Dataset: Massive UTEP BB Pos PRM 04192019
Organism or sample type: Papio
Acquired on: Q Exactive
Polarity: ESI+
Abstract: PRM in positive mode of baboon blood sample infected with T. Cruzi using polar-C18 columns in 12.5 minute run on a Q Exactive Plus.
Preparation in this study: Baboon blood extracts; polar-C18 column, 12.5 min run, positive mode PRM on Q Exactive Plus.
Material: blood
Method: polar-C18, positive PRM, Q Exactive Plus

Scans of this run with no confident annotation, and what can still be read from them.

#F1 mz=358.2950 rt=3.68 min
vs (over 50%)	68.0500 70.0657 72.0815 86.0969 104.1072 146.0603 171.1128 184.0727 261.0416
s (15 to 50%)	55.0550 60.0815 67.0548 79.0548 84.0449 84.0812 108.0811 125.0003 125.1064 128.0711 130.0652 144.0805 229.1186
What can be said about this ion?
Formula candidates: C20H40NO4+, score 0.58. If C20H40NO4+: main product ions: 144.0805 C10H10N+, 130.0652 C9H8N+, 128.0711 C6H10NO2+, 108.0811 C7H10N+, 104.1072 C5H14NO+, 86.0969 C5H12N+, 84.0812 C5H10N+, 84.0449 C4H6NO+, 79.0548 C6H7+, 72.0815 C4H10N+, 70.0657 C4H8N+, 68.0500 C4H6N+, 67.0548 C5H7+, 60.0815 C3H10N+, 55.0550 C4H7+.

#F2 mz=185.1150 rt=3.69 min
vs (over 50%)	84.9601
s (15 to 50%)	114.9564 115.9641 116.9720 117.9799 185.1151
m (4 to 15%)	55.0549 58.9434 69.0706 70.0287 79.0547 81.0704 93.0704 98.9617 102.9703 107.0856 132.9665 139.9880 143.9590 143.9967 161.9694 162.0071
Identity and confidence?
Reads as inorganic or metal-containing ion. A better scan would help confirm this. Confidence 0.78.

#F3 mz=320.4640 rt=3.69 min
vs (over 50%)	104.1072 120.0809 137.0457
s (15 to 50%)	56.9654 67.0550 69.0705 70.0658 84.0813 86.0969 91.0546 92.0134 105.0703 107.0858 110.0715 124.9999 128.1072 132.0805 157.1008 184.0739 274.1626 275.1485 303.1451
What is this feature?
By mass alone: 120.0809 C8H10N+, 107.0858 C8H11+, 105.0703 C8H9+, 104.1072 C5H14NO+, 91.0546 C7H7+, 86.0969 C5H12N+, 84.0813 C5H10N+, 70.0658 C4H8N+, 69.0705 C5H9+, 67.0550 C5H7+.

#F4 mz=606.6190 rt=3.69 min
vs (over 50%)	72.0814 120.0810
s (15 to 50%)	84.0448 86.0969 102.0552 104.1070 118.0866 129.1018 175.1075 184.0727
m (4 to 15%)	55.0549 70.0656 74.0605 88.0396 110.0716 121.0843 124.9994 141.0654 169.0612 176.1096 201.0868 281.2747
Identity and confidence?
Formula candidates: C40H80NO2+, score 0.57. If C40H80NO2+: fragment formulas: 120.0810 C8H10N+, 118.0866 C5H12NO2+, 104.1070 C5H14NO+, 102.0552 C4H8NO2+, 88.0396 C3H6NO2+, 86.0969 C5H12N+, 84.0448 C4H6NO+, 74.0605 C3H8NO+, 72.0814 C4H10N+, 70.0656 C4H8N+, 55.0549 C4H7+.

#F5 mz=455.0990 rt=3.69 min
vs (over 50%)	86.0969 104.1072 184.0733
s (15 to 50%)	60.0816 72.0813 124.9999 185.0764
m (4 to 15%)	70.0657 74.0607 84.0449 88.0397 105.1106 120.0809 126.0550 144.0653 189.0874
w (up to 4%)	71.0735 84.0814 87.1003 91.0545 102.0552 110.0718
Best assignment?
By mass alone: 120.0809 C8H10N+, 104.1072 C5H14NO+, 88.0397 C3H6NO2+, 86.0969 C5H12N+, 84.0449 C4H6NO+, 72.0813 C4H10N+, 60.0816 C3H10N+.

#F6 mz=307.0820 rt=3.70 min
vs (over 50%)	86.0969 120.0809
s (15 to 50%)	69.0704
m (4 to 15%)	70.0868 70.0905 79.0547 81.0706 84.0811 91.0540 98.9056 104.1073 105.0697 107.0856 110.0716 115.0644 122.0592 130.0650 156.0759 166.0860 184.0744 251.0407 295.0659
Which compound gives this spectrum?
Best ion formula, uncertain: C16H11N4O3+. The call may need more than this one scan.

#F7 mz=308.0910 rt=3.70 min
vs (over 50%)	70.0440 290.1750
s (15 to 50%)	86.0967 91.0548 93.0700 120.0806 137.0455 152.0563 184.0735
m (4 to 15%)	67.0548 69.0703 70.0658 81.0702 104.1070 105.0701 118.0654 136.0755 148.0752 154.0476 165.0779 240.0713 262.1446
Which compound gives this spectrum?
By mass alone: 118.0654 C8H8N+, 105.0701 C8H9+, 104.1070 C5H14NO+, 93.0700 C7H9+, 91.0548 C7H7+, 86.0967 C5H12N+, 81.0702 C6H9+, 70.0658 C4H8N+, 69.0703 C5H9+, 67.0548 C5H7+.

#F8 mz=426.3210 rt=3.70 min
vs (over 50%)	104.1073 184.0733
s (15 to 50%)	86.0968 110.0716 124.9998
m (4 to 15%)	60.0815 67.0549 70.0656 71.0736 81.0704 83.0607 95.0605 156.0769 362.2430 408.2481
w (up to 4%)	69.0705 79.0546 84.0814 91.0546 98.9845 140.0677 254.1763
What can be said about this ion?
By mass alone: 104.1073 C5H14NO+, 95.0605 C5H7N2+, 86.0968 C5H12N+, 81.0704 C6H9+, 67.0549 C5H7+, 60.0815 C3H10N+.

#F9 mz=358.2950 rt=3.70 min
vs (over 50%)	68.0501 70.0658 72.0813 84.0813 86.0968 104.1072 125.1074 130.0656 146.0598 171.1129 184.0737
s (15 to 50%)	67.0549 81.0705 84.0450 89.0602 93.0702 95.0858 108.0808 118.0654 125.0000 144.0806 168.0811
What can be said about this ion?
By mass alone: 130.0656 C9H8N+, 125.1074 C7H13N2+, 118.0654 C8H8N+, 108.0808 C7H10N+, 104.1072 C5H14NO+, 95.0858 C7H11+, 93.0702 C7H9+, 89.0602 C4H9O2+, 86.0968 C5H12N+, 84.0813 C5H10N+, 84.0450 C4H6NO+, 81.0705 C6H9+, 72.0813 C4H10N+, 70.0658 C4H8N+, 68.0501 C4H6N+, 67.0549 C5H7+.

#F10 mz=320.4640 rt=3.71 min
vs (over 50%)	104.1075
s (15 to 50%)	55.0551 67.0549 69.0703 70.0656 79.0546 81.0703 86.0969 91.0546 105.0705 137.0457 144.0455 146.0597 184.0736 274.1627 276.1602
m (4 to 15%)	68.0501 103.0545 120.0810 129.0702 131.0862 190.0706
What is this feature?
By mass alone: 120.0810 C8H10N+, 105.0705 C8H9+, 104.1075 C5H14NO+, 103.0545 C8H7+, 91.0546 C7H7+, 86.0969 C5H12N+, 81.0703 C6H9+, 79.0546 C6H7+, 70.0656 C4H8N+, 69.0703 C5H9+, 68.0501 C4H6N+, 67.0549 C5H7+, 55.0551 C4H7+.

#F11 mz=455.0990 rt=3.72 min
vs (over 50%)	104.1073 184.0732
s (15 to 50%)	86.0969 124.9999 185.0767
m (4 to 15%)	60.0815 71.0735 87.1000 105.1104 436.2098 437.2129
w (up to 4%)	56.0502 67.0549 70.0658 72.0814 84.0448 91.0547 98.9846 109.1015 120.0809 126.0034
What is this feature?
By mass alone: 104.1073 C5H14NO+, 86.0969 C5H12N+, 60.0815 C3H10N+.

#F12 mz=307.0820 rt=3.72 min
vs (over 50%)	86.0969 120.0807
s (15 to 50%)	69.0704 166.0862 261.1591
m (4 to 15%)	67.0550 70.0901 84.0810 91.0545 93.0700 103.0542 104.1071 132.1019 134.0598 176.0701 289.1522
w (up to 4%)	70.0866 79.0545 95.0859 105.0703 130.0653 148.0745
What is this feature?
By mass alone: 104.1071 C5H14NO+, 91.0545 C7H7+, 86.0969 C5H12N+, 84.0810 C5H10N+, 69.0704 C5H9+.

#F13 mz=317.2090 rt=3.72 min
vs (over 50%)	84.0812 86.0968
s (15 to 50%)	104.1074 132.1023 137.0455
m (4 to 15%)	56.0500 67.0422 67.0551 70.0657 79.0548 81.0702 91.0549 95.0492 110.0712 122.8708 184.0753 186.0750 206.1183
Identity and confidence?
By mass alone: 104.1074 C5H14NO+, 91.0549 C7H7+, 86.0968 C5H12N+, 84.0812 C5H10N+, 81.0702 C6H9+, 79.0548 C6H7+, 70.0657 C4H8N+, 67.0551 C5H7+, 56.0500 C3H6N+.

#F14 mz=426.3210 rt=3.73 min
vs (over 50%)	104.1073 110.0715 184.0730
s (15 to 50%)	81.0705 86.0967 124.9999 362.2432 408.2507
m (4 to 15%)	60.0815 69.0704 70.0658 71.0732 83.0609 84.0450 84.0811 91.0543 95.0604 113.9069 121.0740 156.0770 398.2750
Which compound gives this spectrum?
By mass alone: 104.1073 C5H14NO+, 95.0604 C5H7N2+, 91.0543 C7H7+, 86.0967 C5H12N+, 84.0811 C5H10N+, 84.0450 C4H6NO+, 83.0609 C4H7N2+, 81.0705 C6H9+, 70.0658 C4H8N+, 69.0704 C5H9+, 60.0815 C3H10N+.

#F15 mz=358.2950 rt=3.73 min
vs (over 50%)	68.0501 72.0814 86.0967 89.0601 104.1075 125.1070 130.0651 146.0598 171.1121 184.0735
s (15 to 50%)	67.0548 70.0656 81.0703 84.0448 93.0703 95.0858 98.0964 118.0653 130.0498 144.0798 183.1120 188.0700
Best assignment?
By mass alone: 118.0653 C8H8N+, 104.1075 C5H14NO+, 98.0964 C6H12N+, 95.0858 C7H11+, 93.0703 C7H9+, 89.0601 C4H9O2+, 86.0967 C5H12N+, 84.0448 C4H6NO+, 81.0703 C6H9+, 72.0814 C4H10N+, 70.0656 C4H8N+, 68.0501 C4H6N+, 67.0548 C5H7+.

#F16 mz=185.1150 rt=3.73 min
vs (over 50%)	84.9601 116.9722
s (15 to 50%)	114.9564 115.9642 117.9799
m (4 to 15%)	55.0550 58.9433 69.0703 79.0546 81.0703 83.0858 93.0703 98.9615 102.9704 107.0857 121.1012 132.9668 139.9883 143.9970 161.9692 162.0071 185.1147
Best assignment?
Reads as inorganic or metal-containing ion. A better scan would help confirm this. Confidence 0.78.

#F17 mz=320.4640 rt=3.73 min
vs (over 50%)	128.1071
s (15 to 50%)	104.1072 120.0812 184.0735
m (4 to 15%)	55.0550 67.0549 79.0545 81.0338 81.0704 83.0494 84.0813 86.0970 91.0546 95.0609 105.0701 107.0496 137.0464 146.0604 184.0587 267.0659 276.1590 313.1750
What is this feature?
By mass alone: 120.0812 C8H10N+, 105.0701 C8H9+, 104.1072 C5H14NO+, 95.0609 C5H7N2+, 91.0546 C7H7+, 86.0970 C5H12N+, 84.0813 C5H10N+, 81.0704 C6H9+, 79.0545 C6H7+, 67.0549 C5H7+, 55.0550 C4H7+.

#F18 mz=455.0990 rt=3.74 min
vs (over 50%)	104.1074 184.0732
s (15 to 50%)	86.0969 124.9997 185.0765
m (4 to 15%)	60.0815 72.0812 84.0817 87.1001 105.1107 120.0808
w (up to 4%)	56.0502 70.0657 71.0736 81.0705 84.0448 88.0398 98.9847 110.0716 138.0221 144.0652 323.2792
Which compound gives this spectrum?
By mass alone: 104.1074 C5H14NO+, 86.0969 C5H12N+, 84.0817 C5H10N+.

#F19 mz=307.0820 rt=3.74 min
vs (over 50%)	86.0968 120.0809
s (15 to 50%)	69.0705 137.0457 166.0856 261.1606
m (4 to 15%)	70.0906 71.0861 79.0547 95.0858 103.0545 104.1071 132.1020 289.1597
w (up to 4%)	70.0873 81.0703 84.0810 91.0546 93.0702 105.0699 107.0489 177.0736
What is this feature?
Best ion formula, uncertain: C16H11N4O3+. The call may need more than this one scan.

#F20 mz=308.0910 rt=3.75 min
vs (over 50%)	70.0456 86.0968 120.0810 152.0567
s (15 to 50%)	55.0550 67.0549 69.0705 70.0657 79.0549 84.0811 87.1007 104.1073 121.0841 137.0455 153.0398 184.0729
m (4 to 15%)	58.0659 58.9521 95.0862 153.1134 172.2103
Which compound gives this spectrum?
By mass alone: 120.0810 C8H10N+, 104.1073 C5H14NO+, 95.0862 C7H11+, 86.0968 C5H12N+, 84.0811 C5H10N+, 79.0549 C6H7+, 70.0657 C4H8N+, 69.0705 C5H9+, 67.0549 C5H7+, 58.0659 C3H8N+, 55.0550 C4H7+.

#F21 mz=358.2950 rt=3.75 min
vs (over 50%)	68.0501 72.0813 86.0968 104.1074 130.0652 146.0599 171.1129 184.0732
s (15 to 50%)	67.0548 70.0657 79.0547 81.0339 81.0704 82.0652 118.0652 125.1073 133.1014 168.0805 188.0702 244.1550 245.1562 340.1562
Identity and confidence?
By mass alone: 133.1014 C10H13+, 118.0652 C8H8N+, 104.1074 C5H14NO+, 86.0968 C5H12N+, 82.0652 C5H8N+, 81.0704 C6H9+, 79.0547 C6H7+, 72.0813 C4H10N+, 70.0657 C4H8N+, 68.0501 C4H6N+, 67.0548 C5H7+.

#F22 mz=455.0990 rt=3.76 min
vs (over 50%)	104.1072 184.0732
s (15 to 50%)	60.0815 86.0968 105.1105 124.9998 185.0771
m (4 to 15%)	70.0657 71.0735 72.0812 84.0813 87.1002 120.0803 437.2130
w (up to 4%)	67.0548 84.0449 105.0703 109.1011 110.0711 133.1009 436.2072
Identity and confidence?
By mass alone: 104.1072 C5H14NO+, 86.0968 C5H12N+, 84.0813 C5H10N+, 72.0812 C4H10N+, 70.0657 C4H8N+, 60.0815 C3H10N+.
